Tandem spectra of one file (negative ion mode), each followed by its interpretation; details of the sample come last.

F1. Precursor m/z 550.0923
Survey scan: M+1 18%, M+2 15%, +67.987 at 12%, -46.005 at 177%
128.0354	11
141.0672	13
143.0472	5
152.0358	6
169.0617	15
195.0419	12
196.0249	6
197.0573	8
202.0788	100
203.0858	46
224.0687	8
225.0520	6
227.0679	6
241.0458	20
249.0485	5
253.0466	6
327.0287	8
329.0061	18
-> Unknown. Retention 234 s. CE 30.

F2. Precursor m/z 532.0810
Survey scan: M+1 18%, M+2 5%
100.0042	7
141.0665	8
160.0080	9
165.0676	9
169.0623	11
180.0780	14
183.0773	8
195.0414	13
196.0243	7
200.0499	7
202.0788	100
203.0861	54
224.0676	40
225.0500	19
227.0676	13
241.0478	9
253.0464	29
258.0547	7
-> Unknown. Retention 235 s. CE 30.

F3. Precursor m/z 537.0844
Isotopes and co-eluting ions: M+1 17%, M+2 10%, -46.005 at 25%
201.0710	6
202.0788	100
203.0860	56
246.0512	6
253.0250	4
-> Ion formula probably C18H22N6NaO8S2-. Another ion of the same compound would help confirm this. Retention 235 s. CE 30.

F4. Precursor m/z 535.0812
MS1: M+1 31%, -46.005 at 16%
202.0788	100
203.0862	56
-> Ranked ion formulas (unconfirmed): C26H19N2O9S- (score 0.28, explains 92%). Retention 235 s. CE 30.

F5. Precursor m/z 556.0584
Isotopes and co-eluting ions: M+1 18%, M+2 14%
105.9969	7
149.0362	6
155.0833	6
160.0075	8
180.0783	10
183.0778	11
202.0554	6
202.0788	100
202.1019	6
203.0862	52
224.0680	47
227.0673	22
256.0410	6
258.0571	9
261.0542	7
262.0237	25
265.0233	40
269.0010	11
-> Not annotated. Retention 235 s. CE 30.

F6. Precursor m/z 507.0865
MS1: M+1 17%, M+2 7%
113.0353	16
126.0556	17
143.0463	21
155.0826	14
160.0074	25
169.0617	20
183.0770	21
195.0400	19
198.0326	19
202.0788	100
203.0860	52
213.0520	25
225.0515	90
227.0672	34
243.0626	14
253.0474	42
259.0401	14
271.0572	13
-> Ranked ion formulas (unconfirmed): C25H19N2O8S- (score 0.53, explains 96%). The first would be C25H20N2O8S as [M-H]-. Under C25H19N2O8S-: fragment formulas: 271.0572 C10H11N2O7-, 253.0474 C10H9N2O6-, 243.0626 C9H11N2O6-, 227.0672 C9H11N2O5-, 225.0515 C9H9N2O5-, 213.0520 C8H9N2O5-, 169.0617 C7H9N2O3-, 160.0074 C5H6NO3S-, 143.0463 C5H7N2O3-, 126.0556 C6H8NO2-, 113.0353 C4H5N2O2-. Retention 236 s. CE 30.

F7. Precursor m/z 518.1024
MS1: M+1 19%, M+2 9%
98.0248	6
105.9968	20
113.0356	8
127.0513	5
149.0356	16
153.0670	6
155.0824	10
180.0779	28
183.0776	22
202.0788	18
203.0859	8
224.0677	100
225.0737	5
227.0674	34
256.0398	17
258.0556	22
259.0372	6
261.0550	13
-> Likely formula C18H25N5O9S2 ([M-H]-, ion C18H24N5O9S2-). Retention 237 s. CE 30.
Peaks:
- m/z 98.0248 C4H4NO2-
- m/z 105.9968 C2H4NO2S-
- m/z 113.0356 C4H5N2O2-
- m/z 127.0513 C5H7N2O2-
- m/z 149.0356 C7H5N2O2-
- m/z 153.0670 C7H9N2O2-
- m/z 155.0824 C7H11N2O2-
- m/z 180.0779 C8H10N3O2-
- m/z 183.0776 C8H11N2O3-
- m/z 224.0677 C9H10N3O4-
- m/z 259.0372 C13H11N2S2-
Structure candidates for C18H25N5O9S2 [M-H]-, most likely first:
- 13% N#CCCC(=O)NC(CSSCC(NC(=O)CCC=O)C(=O)NCC(=O)O)C(=O)NCC(=O)O (in silico)
- 87% other

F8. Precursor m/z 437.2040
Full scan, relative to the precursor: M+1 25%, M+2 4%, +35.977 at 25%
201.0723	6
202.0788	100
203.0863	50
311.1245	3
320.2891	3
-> Ranked ion formulas (unconfirmed): C20H29N4O7- (score 0.36, explains 92%). Retention 237 s. CE 30.

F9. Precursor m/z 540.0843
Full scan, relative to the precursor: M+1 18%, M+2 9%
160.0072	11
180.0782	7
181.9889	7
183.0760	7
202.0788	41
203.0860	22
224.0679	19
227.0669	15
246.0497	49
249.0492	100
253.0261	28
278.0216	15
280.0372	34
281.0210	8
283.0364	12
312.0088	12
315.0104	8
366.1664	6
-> Likely formula C18H25N5O9S2 ([M+Na-2H]-, ion C18H23N5NaO9S2-). Another ion of the same compound would help confirm this. Retention 237 s. CE 30.
Peaks:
- m/z 160.0072 C5H6NO3S-
- m/z 180.0782 C8H10N3O2-
- m/z 181.9889 C5H5NNaO3S-
- m/z 224.0679 C9H10N3O4-
- m/z 227.0669 C9H11N2O5-

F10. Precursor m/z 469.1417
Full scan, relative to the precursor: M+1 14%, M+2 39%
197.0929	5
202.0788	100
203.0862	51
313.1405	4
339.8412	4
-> Ranked ion formulas (unconfirmed): C24H22FN2O7- (score 0.29, explains 92%). Retention 237 s. CE 30.

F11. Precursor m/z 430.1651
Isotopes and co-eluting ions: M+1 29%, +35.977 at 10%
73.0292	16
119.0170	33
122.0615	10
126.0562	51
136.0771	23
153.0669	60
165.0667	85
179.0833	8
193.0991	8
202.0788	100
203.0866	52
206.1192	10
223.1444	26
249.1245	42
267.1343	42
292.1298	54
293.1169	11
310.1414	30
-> Ranked ion formulas (unconfirmed): C18H28N3O7S- (score 0.37, explains 97%). Retention 238 s. CE 30.

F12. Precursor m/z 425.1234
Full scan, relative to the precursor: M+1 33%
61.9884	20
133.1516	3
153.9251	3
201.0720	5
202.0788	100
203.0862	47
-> Ranked ion formulas (unconfirmed): C15H25N2O10S- (score 0.10, explains 87%); C17H22N4O7P- (score 0.09, explains 87%). Retention 238 s. CE 30.

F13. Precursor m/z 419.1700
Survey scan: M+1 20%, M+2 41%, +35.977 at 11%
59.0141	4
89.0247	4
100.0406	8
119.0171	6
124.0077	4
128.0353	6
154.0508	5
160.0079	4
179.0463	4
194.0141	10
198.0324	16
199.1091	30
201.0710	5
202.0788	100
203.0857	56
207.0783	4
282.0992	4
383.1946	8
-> Probably not a sample metabolite as such: copper adduct ion, CuC16H36O8-. Retention 238 s. CE 30.

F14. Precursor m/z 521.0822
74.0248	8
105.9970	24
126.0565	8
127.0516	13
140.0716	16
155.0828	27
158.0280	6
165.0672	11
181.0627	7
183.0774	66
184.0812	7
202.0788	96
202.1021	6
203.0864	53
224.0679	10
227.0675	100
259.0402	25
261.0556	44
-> Unassigned. Retention 238 s. CE 30.

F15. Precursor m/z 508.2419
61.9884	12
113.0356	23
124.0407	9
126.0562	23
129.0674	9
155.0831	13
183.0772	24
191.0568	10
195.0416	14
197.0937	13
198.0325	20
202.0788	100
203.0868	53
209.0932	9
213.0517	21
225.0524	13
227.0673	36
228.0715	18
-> No confident match or formula. The spectrum may be mixed. Retention 238 s. CE 30.

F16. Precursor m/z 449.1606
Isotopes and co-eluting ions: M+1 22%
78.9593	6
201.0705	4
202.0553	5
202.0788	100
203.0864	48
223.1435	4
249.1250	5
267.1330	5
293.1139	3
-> Ranked ion formulas (unconfirmed): C18H31N2O7P2- (score 0.12, explains 86%). Retention 238 s. CE 30.

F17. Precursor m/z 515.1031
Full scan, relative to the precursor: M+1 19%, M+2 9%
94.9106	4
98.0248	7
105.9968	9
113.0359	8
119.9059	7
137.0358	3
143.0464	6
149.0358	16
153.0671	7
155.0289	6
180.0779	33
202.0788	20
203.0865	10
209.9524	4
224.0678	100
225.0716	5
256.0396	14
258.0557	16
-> Likely formula C18H24N6O8S2 ([M-H]-, ion C18H23N6O8S2-). Retention 239 s. CE 30.
Peaks:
- m/z 98.0248 C4H4NO2-
- m/z 105.9968 C2H4NO2S-
- m/z 113.0359 C4H5N2O2-
- m/z 143.0464 C5H7N2O3-
- m/z 149.0358 C7H5N2O2-
- m/z 153.0671 C7H9N2O2-
- m/z 155.0289 C6H7N2OS-
- m/z 180.0779 C8H10N3O2-
- m/z 224.0678 C9H10N3O4-
Structure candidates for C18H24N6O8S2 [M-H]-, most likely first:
- 13% N#CCCC(=O)NC(CSSCC(NC(=O)CCC#N)C(=O)NCC(=O)O)C(=O)NCC(=O)O (in silico)
- 87% other

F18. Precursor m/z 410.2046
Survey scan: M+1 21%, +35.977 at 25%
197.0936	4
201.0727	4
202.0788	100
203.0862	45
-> Unassigned. Retention 239 s. CE 30.

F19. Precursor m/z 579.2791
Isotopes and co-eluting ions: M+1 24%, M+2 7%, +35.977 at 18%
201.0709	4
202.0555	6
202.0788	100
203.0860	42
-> Ranked ion formulas (unconfirmed): C32H37F2N4O4- (score 0.33, explains 87%); C33H41FN2O4P- (score 0.33, explains 87%); C34H41ClFN2O3- (score 0.33, explains 87%). Retention 239 s. CE 30.

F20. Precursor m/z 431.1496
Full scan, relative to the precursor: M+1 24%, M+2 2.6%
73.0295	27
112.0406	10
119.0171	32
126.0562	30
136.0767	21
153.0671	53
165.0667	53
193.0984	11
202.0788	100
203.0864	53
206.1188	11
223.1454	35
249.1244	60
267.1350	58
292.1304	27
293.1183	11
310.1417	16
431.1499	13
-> Ranked ion formulas (unconfirmed): C18H27N2O8S- (score 0.44, explains 100%). Retention 239 s. CE 30.

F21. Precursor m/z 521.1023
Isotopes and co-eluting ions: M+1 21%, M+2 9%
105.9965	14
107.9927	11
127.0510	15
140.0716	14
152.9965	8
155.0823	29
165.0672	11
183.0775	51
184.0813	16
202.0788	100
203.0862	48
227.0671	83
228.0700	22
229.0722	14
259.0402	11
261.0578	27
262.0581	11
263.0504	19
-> Unassigned. Retention 240 s. CE 30.

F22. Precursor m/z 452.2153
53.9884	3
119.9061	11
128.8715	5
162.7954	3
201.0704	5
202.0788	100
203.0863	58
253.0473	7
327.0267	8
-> No annotation. The spectrum may be mixed. Retention 240 s. CE 30.

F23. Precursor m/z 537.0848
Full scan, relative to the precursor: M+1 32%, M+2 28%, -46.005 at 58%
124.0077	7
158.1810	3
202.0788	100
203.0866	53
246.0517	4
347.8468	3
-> Ion formula probably C18H22N6NaO8S2-. Another ion of the same compound would help confirm this. Retention 240 s. CE 30.
Peaks:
- m/z 124.0077 C2H6NO3S-

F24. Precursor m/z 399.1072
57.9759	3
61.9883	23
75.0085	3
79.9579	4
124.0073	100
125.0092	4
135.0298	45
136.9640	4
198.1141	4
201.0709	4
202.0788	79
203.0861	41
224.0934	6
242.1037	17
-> Ranked ion formulas (unconfirmed): C13H23N2O10S- (score 0.74, explains 87%). Under C13H23N2O10S-: peaks explained: 242.1037 C11H16NO5-, 224.0934 C11H14NO4-, 135.0298 C4H7O5-, 124.0073 C2H6NO3S-. Retention 241 s. CE 30.

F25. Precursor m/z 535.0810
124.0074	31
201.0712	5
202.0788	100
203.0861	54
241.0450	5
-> Ranked ion formulas (unconfirmed): C26H19N2O9S- (score 0.42, explains 94%). The spectrum may be mixed. Retention 241 s. CE 30.

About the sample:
Acquired on: Thermo Orbitrap Exploris 120
Run type: pooled QC
Sample metadata: chromatography: HILIC; ACQUITY UPLC BEH Amide (150 x 2.1 mm, 1.7 μm); material: Tumor cells
Study: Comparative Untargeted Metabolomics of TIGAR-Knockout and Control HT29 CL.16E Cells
